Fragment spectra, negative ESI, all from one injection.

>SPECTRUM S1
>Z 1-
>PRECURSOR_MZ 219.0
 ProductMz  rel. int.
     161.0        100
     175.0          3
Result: Best ion formula, uncertain: C8H5Cl2O3-. Observed at 703 s. CE 35.

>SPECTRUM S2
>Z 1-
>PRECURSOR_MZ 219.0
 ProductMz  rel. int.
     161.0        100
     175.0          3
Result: Best ion formula, uncertain: C8H5Cl2O3-. This scan alone may not settle the call. Observed at 705 s. CE 35.

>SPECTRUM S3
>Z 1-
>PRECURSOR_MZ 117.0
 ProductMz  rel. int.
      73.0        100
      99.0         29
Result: Likely formula C4H6O4 ([M-H]-, ion C4H5O4-). This scan alone may not settle the call. Observed at 704 s. CE 35.

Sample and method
Listed for the study as a whole: Jatropha curcas, blank sample
MS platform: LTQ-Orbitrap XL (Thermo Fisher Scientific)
Sample: isolate: KDRI2022_SE15_JC0001; organism: Jatropha curcas; dev stage: stage 1 (female flower-buds); tissue: fruit
Data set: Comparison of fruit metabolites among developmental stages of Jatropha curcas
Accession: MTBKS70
